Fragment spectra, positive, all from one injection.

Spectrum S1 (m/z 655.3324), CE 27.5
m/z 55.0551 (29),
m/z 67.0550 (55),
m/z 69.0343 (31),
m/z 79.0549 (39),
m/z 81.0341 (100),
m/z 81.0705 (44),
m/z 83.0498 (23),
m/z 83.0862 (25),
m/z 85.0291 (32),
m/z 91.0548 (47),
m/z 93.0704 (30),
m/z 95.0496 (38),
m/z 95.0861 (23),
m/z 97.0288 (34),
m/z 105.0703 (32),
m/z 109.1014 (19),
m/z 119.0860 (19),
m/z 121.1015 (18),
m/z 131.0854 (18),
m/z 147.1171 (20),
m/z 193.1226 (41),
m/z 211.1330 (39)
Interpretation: Best ion formula, uncertain: C33H51O13+.
Peak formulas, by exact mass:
- 211.1330 = C12H19O3+
- 193.1226 = C12H17O2+
- 147.1171 = C11H15+
- 131.0854 = C10H11+
- 121.1015 = C9H13+
- 119.0860 = C9H11+
- 109.1014 = C8H13+
- 105.0703 = C8H9+
- 97.0288 = C5H5O2+
- 95.0861 = C7H11+
- 95.0496 = C6H7O+
- 93.0704 = C7H9+
- 91.0548 = C7H7+
- 85.0291 = C4H5O2+
- 83.0862 = C6H11+
- 83.0498 = C5H7O+
- 81.0705 = C6H9+
- 81.0341 = C5H5O+
- 79.0549 = C6H7+
- 69.0343 = C4H5O+
- 67.0550 = C5H7+
- 55.0551 = C4H7+

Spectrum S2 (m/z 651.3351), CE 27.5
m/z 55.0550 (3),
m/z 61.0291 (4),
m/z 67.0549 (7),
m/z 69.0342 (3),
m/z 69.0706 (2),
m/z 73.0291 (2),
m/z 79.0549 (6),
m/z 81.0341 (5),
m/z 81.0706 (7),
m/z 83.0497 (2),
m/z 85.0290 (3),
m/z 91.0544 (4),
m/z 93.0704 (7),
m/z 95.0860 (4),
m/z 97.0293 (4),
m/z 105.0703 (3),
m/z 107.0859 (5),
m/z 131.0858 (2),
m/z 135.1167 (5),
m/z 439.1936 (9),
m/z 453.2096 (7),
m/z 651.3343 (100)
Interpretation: C32H52NaO12+; most likely C32H52O12 as [M+Na]+. No structure assigned.
Peak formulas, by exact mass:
- 651.3343 = precursor
- 453.2096 = C21H34NaO9+ loss of C11H18O3
- 439.1936 = C20H32NaO9+
- 135.1167 = C10H15+
- 131.0858 = C10H11+
- 107.0859 = C8H11+
- 105.0703 = C8H9+
- 97.0293 = C5H5O2+
- 95.0860 = C7H11+
- 93.0704 = C7H9+
- 91.0544 = C7H7+
- 85.0290 = C4H5O2+
- 83.0497 = C5H7O+
- 81.0706 = C6H9+
- 81.0341 = C5H5O+
- 79.0549 = C6H7+
- 73.0291 = C3H5O2+
- 69.0706 = C5H9+
- 69.0342 = C4H5O+
- 67.0549 = C5H7+
- 61.0291 = C2H5O2+
- 55.0550 = C4H7+

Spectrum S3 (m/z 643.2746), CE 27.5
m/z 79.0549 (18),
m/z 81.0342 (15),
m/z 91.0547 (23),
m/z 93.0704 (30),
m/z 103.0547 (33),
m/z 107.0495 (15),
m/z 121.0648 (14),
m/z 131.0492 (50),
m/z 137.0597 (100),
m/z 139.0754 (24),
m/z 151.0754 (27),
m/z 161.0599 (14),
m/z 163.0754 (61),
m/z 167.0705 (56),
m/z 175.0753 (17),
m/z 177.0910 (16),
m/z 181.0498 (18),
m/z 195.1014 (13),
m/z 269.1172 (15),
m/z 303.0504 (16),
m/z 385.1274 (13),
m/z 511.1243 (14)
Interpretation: Best ion formula, uncertain: C34H43O12+.
Peak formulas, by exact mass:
- 385.1274 = C21H21O7+
- 303.0504 = C15H11O7+
- 269.1172 = C17H17O3+
- 195.1014 = C11H15O3+
- 181.0498 = C9H9O4+
- 177.0910 = C11H13O2+
- 175.0753 = C11H11O2+
- 167.0705 = C9H11O3+
- 163.0754 = C10H11O2+
- 161.0599 = C10H9O2+
- 151.0754 = C9H11O2+
- 139.0754 = C8H11O2+
- 137.0597 = C8H9O2+
- 131.0492 = C9H7O+
- 121.0648 = C8H9O+
- 107.0495 = C7H7O+
- 103.0547 = C8H7+
- 93.0704 = C7H9+
- 91.0547 = C7H7+
- 81.0342 = C5H5O+
- 79.0549 = C6H7+

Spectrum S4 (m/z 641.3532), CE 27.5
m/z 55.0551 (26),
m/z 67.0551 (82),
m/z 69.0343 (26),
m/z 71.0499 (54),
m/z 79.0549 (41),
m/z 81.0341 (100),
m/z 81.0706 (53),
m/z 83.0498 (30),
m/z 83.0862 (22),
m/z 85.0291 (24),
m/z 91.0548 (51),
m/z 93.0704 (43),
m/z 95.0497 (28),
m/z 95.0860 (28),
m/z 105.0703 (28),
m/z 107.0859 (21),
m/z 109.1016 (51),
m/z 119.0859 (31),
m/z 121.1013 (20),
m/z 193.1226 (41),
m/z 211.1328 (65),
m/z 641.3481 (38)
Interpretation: Best ion formula, uncertain: C33H53O12+.
Peak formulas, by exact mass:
- 641.3481 = precursor
- 211.1328 = C12H19O3+
- 193.1226 = C12H17O2+
- 121.1013 = C9H13+
- 119.0859 = C9H11+
- 109.1016 = C8H13+
- 107.0859 = C8H11+
- 105.0703 = C8H9+
- 95.0860 = C7H11+
- 95.0497 = C6H7O+
- 93.0704 = C7H9+
- 91.0548 = C7H7+
- 85.0291 = C4H5O2+
- 83.0862 = C6H11+
- 83.0498 = C5H7O+
- 81.0706 = C6H9+
- 81.0341 = C5H5O+
- 79.0549 = C6H7+
- 71.0499 = C4H7O+
- 69.0343 = C4H5O+
- 67.0551 = C5H7+
- 55.0551 = C4H7+

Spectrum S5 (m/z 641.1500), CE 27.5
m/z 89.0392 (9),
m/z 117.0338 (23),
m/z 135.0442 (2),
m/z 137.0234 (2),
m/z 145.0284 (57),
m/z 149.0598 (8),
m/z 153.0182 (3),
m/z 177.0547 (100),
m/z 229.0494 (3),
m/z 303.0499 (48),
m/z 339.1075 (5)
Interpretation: Tentatively Quercetin-3-O-(6"-feruloyl)-.beta.-galactopyranoside, COc1cc(C=CC(=O)OCC2OC(Oc3c(-c4ccc(O)c(O)c4)oc4cc(O)cc(O)c4c3=O)C(O)C(O)C2O)ccc1O or a related isomer (C31H28O15, [M+H]+). Class: Flavonoids.
Peak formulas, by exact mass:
- 339.1075 = C16H19O8+
- 303.0499 = C15H11O7+
- 177.0547 = C10H9O3+
- 149.0598 = C9H9O2+
- 145.0284 = C9H5O2+
- 117.0338 = C8H5O+
- 89.0392 = C7H5+
Possible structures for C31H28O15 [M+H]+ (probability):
- 15% Quercetin-3-O-(6"-feruloyl)-.beta.-galactopyranoside, COc1cc(C=CC(=O)OCC2OC(Oc3c(-c4ccc(O)c(O)c4)oc4cc(O)cc(O)c4c3=O)C(O)C(O)C2O)ccc1O
- 85% something else

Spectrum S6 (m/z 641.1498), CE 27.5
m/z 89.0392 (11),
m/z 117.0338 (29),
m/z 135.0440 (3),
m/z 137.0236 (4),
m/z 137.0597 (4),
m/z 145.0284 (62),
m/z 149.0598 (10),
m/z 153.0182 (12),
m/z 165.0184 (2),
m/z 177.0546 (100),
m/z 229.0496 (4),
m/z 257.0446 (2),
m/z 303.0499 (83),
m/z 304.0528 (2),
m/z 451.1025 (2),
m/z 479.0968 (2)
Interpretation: Tentatively Quercetin-3-O-(6"-feruloyl)-.beta.-galactopyranoside, COc1cc(C=CC(=O)OCC2OC(Oc3c(-c4ccc(O)c(O)c4)oc4cc(O)cc(O)c4c3=O)C(O)C(O)C2O)ccc1O or a related isomer (C31H28O15, [M+H]+). Class: Flavonoids.
Peak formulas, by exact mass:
- 303.0499 = C15H11O7+
- 229.0496 = C13H9O4+
- 177.0546 = C10H9O3+
- 153.0182 = C7H5O4+
- 149.0598 = C9H9O2+
- 145.0284 = C9H5O2+
- 137.0597 = C8H9O2+
- 117.0338 = C8H5O+
- 89.0392 = C7H5+
Possible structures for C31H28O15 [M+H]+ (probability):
- 15% Quercetin-3-O-(6"-feruloyl)-.beta.-galactopyranoside, COc1cc(C=CC(=O)OCC2OC(Oc3c(-c4ccc(O)c(O)c4)oc4cc(O)cc(O)c4c3=O)C(O)C(O)C2O)ccc1O
- 85% something else

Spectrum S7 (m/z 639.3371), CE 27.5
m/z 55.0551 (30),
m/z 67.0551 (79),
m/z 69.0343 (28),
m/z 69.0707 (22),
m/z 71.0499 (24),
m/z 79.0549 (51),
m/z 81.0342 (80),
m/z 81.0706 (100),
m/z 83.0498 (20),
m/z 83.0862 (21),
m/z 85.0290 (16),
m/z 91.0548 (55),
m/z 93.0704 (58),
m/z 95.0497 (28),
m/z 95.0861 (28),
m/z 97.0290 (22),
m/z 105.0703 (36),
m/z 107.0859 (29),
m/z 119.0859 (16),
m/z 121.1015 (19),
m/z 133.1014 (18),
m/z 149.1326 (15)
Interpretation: Small ions: 149.1326 C11H17+, 133.1014 C10H13+, 121.1015 C9H13+, 119.0859 C9H11+, 107.0859 C8H11+, 105.0703 C8H9+, 97.0290 C5H5O2+, 95.0497 C6H7O+, 93.0704 C7H9+, 91.0548 C7H7+, 85.0290 C4H5O2+. Commonly read as 91.0548 (benzyl or tropylium), though other structures fit. No confident formula. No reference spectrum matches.

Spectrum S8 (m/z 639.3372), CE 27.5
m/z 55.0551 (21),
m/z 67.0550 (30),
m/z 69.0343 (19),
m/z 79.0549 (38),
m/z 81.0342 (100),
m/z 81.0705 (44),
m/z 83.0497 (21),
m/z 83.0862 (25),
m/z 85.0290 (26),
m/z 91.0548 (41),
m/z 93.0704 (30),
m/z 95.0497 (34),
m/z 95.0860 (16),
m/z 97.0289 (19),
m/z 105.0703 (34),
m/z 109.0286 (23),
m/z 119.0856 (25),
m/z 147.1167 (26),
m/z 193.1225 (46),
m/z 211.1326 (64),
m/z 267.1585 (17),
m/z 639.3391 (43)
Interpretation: Best ion formula, uncertain: C33H51O12+.
Peak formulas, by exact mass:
- 639.3391 = precursor
- 267.1585 = C15H23O4+
- 211.1326 = C12H19O3+
- 193.1225 = C12H17O2+
- 147.1167 = C11H15+
- 119.0856 = C9H11+
- 109.0286 = C6H5O2+
- 105.0703 = C8H9+
- 97.0289 = C5H5O2+
- 95.0860 = C7H11+
- 95.0497 = C6H7O+
- 93.0704 = C7H9+
- 91.0548 = C7H7+
- 85.0290 = C4H5O2+
- 83.0862 = C6H11+
- 83.0497 = C5H7O+
- 81.0705 = C6H9+
- 81.0342 = C5H5O+
- 79.0549 = C6H7+
- 69.0343 = C4H5O+
- 67.0550 = C5H7+
- 55.0551 = C4H7+

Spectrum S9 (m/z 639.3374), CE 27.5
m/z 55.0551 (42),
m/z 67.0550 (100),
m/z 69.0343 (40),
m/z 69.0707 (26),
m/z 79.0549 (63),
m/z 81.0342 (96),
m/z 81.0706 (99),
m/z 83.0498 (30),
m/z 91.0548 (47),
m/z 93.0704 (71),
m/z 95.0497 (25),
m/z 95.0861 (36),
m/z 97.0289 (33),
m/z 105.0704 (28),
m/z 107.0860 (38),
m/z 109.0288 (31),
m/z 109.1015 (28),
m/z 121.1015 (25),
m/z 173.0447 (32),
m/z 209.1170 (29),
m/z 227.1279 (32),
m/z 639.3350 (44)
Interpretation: Small ions: 173.0447 C7H9O5+, 121.1015 C9H13+, 109.1015 C8H13+, 109.0288 C6H5O2+, 107.0860 C8H11+, 105.0704 C8H9+, 97.0289 C5H5O2+, 95.0861 C7H11+, 95.0497 C6H7O+, 93.0704 C7H9+, 91.0548 C7H7+. Commonly read as 91.0548 (benzyl or tropylium), though other structures fit. No confident formula. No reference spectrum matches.

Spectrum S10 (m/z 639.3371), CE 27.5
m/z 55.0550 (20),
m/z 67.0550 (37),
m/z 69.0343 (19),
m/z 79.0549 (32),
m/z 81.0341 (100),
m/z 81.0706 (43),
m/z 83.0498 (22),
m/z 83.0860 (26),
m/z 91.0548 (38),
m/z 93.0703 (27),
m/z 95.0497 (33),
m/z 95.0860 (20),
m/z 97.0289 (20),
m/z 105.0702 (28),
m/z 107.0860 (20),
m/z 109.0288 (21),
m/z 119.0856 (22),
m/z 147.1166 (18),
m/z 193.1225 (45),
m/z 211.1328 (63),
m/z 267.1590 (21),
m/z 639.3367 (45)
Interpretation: Best ion formula, uncertain: C33H51O12+.
Peak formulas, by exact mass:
- 639.3367 = precursor
- 267.1590 = C15H23O4+
- 211.1328 = C12H19O3+
- 193.1225 = C12H17O2+
- 147.1166 = C11H15+
- 119.0856 = C9H11+
- 109.0288 = C6H5O2+
- 107.0860 = C8H11+
- 105.0702 = C8H9+
- 97.0289 = C5H5O2+
- 95.0860 = C7H11+
- 95.0497 = C6H7O+
- 93.0703 = C7H9+
- 91.0548 = C7H7+
- 83.0860 = C6H11+
- 83.0498 = C5H7O+
- 81.0706 = C6H9+
- 81.0341 = C5H5O+
- 79.0549 = C6H7+
- 69.0343 = C4H5O+
- 67.0550 = C5H7+
- 55.0550 = C4H7+

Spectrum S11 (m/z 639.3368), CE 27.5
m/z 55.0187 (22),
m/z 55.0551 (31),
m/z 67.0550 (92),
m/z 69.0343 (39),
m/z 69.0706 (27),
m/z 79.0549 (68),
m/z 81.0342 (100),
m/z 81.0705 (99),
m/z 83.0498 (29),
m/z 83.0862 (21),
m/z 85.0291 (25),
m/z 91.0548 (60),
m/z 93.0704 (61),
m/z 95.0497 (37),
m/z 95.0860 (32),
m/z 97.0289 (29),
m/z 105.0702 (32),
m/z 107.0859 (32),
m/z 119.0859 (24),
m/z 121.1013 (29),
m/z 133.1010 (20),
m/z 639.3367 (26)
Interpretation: Small ions: 133.1010 C10H13+, 121.1013 C9H13+, 119.0859 C9H11+, 107.0859 C8H11+, 105.0702 C8H9+, 97.0289 C5H5O2+, 95.0860 C7H11+, 95.0497 C6H7O+, 93.0704 C7H9+, 91.0548 C7H7+. Commonly read as 91.0548 (benzyl or tropylium), though other structures fit. No confident formula. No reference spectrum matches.

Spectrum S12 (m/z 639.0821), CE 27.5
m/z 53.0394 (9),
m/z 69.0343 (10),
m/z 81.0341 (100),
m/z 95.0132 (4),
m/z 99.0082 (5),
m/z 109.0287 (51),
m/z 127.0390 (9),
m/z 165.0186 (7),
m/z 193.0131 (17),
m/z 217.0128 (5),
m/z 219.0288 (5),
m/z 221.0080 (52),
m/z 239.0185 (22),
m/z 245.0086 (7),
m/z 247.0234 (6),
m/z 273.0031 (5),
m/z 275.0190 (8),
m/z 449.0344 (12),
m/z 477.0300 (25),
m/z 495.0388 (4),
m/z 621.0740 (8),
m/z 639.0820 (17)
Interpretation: Mass differences fit C6H10O5 to 477.0300. Small ions: 127.0390 C6H7O3+, 109.0287 C6H5O2+, 99.0082 C4H3O3+. No confident formula. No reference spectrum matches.

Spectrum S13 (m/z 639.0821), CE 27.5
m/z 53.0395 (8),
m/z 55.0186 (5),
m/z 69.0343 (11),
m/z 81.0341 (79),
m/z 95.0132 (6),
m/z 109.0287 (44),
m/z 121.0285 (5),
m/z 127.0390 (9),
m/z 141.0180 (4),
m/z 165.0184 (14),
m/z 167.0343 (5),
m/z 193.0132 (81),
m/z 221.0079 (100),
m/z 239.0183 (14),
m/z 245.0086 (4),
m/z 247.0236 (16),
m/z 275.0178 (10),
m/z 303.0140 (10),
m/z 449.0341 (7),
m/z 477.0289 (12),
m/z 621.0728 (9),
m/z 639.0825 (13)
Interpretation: Mass differences fit C6H10O5 to 477.0289. Small ions: 127.0390 C6H7O3+, 109.0287 C6H5O2+, 95.0132 C5H3O2+. No confident formula. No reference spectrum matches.

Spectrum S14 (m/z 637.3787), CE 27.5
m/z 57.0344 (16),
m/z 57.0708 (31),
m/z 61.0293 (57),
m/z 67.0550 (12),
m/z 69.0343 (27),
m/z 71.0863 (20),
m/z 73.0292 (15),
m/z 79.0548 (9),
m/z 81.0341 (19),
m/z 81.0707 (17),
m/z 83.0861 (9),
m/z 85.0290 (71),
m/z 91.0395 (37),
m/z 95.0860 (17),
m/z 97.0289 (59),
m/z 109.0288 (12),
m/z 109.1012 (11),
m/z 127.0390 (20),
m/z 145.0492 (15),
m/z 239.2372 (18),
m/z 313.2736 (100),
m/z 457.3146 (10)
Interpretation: Best ion formula, uncertain: C31H57O13+.
Peak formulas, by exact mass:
- 313.2736 = C19H37O3+
- 239.2372 = C16H31O+
- 145.0492 = C6H9O4+
- 127.0390 = C6H7O3+
- 109.1012 = C8H13+
- 109.0288 = C6H5O2+
- 97.0289 = C5H5O2+
- 95.0860 = C7H11+
- 91.0395 = C3H7O3+
- 85.0290 = C4H5O2+
- 83.0861 = C6H11+
- 81.0707 = C6H9+
- 81.0341 = C5H5O+
- 79.0548 = C6H7+
- 73.0292 = C3H5O2+
- 71.0863 = C5H11+
- 69.0343 = C4H5O+
- 67.0550 = C5H7+
- 61.0293 = C2H5O2+
- 57.0708 = C4H9+
- 57.0344 = C3H5O+

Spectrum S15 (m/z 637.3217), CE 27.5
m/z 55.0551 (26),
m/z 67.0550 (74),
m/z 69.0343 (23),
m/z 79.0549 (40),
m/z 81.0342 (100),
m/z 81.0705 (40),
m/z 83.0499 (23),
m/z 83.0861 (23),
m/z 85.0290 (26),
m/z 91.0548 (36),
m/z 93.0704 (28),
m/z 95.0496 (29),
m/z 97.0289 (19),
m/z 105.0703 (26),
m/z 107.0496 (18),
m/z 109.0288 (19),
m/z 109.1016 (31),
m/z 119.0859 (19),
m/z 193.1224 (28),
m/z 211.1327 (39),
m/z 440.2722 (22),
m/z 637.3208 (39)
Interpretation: Best ion formula, uncertain: C33H49O12+.
Peak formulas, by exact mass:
- 637.3208 = precursor
- 440.2722 = C31H36O2+•
- 211.1327 = C12H19O3+
- 193.1224 = C12H17O2+
- 119.0859 = C9H11+
- 109.1016 = C8H13+
- 109.0288 = C6H5O2+
- 107.0496 = C7H7O+
- 105.0703 = C8H9+
- 97.0289 = C5H5O2+
- 95.0496 = C6H7O+
- 93.0704 = C7H9+
- 91.0548 = C7H7+
- 85.0290 = C4H5O2+
- 83.0861 = C6H11+
- 83.0499 = C5H7O+
- 81.0705 = C6H9+
- 81.0342 = C5H5O+
- 79.0549 = C6H7+
- 69.0343 = C4H5O+
- 67.0550 = C5H7+
- 55.0551 = C4H7+

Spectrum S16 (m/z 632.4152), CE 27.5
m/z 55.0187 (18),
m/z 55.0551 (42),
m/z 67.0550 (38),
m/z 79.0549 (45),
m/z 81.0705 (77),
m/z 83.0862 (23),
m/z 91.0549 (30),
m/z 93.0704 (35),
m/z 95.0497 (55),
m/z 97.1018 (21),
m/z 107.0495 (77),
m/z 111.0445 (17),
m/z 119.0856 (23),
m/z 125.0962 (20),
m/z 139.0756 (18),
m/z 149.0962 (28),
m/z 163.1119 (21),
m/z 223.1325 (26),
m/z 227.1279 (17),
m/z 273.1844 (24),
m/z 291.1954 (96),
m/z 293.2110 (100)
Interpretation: C36H58NO8+; most likely C36H54O8 as [M+NH4]+. No structure assigned.
Peak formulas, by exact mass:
- 293.2110 = C18H29O3+
- 291.1954 = C18H27O3+
- 273.1844 = C18H25O2+
- 227.1279 = C12H19O4+
- 223.1325 = C13H19O3+
- 163.1119 = C11H15O+
- 149.0962 = C10H13O+
- 139.0756 = C8H11O2+
- 125.0962 = C8H13O+
- 119.0856 = C9H11+
- 111.0445 = C6H7O2+
- 107.0495 = C7H7O+
- 97.1018 = C7H13+
- 95.0497 = C6H7O+
- 93.0704 = C7H9+
- 91.0549 = C7H7+
- 83.0862 = C6H11+
- 81.0705 = C6H9+
- 79.0549 = C6H7+
- 67.0550 = C5H7+
- 55.0551 = C4H7+
- 55.0187 = C3H3O+

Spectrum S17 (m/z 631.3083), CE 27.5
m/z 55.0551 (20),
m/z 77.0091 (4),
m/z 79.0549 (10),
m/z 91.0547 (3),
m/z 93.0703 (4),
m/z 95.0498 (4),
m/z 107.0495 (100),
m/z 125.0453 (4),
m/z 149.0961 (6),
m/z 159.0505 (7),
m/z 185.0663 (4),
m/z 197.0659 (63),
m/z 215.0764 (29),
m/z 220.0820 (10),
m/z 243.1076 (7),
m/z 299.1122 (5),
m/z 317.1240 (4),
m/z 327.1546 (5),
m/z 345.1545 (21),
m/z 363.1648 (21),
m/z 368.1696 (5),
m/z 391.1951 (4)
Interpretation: Small ions: 149.0961 C10H13O+, 107.0495 C7H7O+. No confident formula. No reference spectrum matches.

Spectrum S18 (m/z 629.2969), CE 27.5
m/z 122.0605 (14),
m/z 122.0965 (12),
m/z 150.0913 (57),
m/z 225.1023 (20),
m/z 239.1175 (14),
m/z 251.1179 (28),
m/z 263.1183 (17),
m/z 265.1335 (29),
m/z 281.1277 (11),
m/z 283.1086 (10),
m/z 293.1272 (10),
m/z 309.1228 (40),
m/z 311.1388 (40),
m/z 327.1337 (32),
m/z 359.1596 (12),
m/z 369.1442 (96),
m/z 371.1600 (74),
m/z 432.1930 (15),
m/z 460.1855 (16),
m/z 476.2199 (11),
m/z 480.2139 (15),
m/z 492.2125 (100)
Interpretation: [M+H]+ of C35H40N4O7; best candidate, uncertain: C=CC1=C(C)C(CC2=NC(=C3c4[nH]c(Cc5[nH]c(C=O)c(C)c5CC)c(C)c4C(=O)C3C(=O)OC)C(CCC(=O)O)C2C)NC1=O. Class: Tetrapyrroles and derivatives.
Peak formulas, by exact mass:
- 492.2125 = C27H30N3O6+ loss of C8H11NO
- 480.2139 = C26H30N3O6+ loss of C9H11NO
- 432.1930 = C25H26N3O4+ loss of C10H15NO3
- 371.1600 = C20H23N2O5+
- 369.1442 = C20H21N2O5+
- 359.1596 = C19H23N2O5+
- 327.1337 = C18H19N2O4+
- 311.1388 = C18H19N2O3+
- 309.1228 = C18H17N2O3+
- 283.1086 = C16H15N2O3+
- 265.1335 = C17H17N2O+
- 263.1183 = C17H15N2O+
- 251.1179 = C16H15N2O+
- 239.1175 = C15H15N2O+
- 225.1023 = C14H13N2O+
- 150.0913 = C9H12NO+
- 122.0965 = C8H12N+
- 122.0605 = C7H8NO+
Possible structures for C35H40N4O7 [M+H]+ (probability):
- 58% C=CC1=C(C)C(CC2=NC(=C3c4[nH]c(Cc5[nH]c(C=O)c(C)c5CC)c(C)c4C(=O)C3C(=O)OC)C(CCC(=O)O)C2C)NC1=O
- 42% something else

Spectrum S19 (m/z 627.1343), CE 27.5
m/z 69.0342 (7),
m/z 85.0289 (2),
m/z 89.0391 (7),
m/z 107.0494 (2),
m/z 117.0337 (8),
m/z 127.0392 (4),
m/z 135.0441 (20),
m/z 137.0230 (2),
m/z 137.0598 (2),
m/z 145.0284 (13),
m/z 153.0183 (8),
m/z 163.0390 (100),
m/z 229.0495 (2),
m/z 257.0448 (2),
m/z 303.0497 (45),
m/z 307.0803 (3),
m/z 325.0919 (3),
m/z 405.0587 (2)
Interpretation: Tentatively O=C(C=Cc1ccc(O)c(O)c1)OCC1OC(Oc2ccc(-c3oc4cc(O)cc(O)c4c(=O)c3O)cc2O)C(O)C(O)C1O or a related isomer (C30H26O15, [M+H]+).
Peak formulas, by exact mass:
- 303.0497 = C15H11O7+
- 163.0390 = C9H7O3+
- 153.0183 = C7H5O4+
- 145.0284 = C9H5O2+
- 135.0441 = C8H7O2+
- 117.0337 = C8H5O+
- 89.0391 = C7H5+
- 69.0342 = C4H5O+

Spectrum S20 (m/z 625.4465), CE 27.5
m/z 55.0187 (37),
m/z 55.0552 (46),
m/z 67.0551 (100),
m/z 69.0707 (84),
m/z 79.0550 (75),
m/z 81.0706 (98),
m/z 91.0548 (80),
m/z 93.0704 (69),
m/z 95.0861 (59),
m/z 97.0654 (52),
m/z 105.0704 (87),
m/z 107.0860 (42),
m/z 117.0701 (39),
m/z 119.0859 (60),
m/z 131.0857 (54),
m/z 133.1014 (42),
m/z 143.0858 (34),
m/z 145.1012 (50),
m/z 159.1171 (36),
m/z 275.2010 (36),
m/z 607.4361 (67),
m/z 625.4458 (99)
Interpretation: Best ion formula, uncertain: C39H61O6+.
Peak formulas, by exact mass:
- 625.4458 = precursor
- 607.4361 = C39H59O5+ loss of H2O
- 275.2010 = C18H27O2+
- 159.1171 = C12H15+
- 145.1012 = C11H13+
- 143.0858 = C11H11+
- 133.1014 = C10H13+
- 131.0857 = C10H11+
- 119.0859 = C9H11+
- 117.0701 = C9H9+
- 107.0860 = C8H11+
- 105.0704 = C8H9+
- 97.0654 = C6H9O+
- 95.0861 = C7H11+
- 93.0704 = C7H9+
- 91.0548 = C7H7+
- 81.0706 = C6H9+
- 79.0550 = C6H7+
- 69.0707 = C5H9+
- 67.0551 = C5H7+
- 55.0552 = C4H7+
- 55.0187 = C3H3O+

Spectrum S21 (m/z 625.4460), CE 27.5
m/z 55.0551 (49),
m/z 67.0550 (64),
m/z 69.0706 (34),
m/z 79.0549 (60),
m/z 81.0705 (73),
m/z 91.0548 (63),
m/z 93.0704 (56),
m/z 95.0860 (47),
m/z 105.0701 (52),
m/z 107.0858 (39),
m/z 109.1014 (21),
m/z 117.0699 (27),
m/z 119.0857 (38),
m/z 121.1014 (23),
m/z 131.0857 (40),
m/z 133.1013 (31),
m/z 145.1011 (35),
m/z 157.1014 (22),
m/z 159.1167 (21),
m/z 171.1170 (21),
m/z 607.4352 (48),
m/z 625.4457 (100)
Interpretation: Best ion formula, uncertain: C39H61O6+.
Peak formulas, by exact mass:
- 625.4457 = precursor
- 607.4352 = C39H59O5+ loss of H2O
- 171.1170 = C13H15+
- 159.1167 = C12H15+
- 157.1014 = C12H13+
- 145.1011 = C11H13+
- 133.1013 = C10H13+
- 131.0857 = C10H11+
- 121.1014 = C9H13+
- 119.0857 = C9H11+
- 117.0699 = C9H9+
- 109.1014 = C8H13+
- 107.0858 = C8H11+
- 105.0701 = C8H9+
- 95.0860 = C7H11+
- 93.0704 = C7H9+
- 91.0548 = C7H7+
- 81.0705 = C6H9+
- 79.0549 = C6H7+
- 69.0706 = C5H9+
- 67.0550 = C5H7+
- 55.0551 = C4H7+

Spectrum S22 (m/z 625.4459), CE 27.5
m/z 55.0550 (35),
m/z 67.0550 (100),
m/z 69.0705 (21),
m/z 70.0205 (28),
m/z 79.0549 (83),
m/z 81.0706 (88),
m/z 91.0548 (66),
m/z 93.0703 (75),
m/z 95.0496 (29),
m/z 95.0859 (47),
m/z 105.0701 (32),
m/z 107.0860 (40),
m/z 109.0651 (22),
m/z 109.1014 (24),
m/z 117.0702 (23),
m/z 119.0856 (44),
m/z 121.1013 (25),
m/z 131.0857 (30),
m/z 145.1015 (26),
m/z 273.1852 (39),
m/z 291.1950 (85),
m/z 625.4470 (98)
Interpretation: Best ion formula, uncertain: C39H61O6+.
Peak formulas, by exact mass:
- 625.4470 = precursor
- 291.1950 = C18H27O3+
- 273.1852 = C18H25O2+
- 145.1015 = C11H13+
- 131.0857 = C10H11+
- 121.1013 = C9H13+
- 119.0856 = C9H11+
- 117.0702 = C9H9+
- 109.1014 = C8H13+
- 109.0651 = C7H9O+
- 107.0860 = C8H11+
- 105.0701 = C8H9+
- 95.0859 = C7H11+
- 95.0496 = C6H7O+
- 93.0703 = C7H9+
- 91.0548 = C7H7+
- 81.0706 = C6H9+
- 79.0549 = C6H7+
- 69.0705 = C5H9+
- 67.0550 = C5H7+
- 55.0550 = C4H7+

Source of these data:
Species named by the depositors: Triadica sebifera
MS platform: Q Exactive
Title: Reference metabolome of Triadica sebifera, several tissues, redundant spectra removed
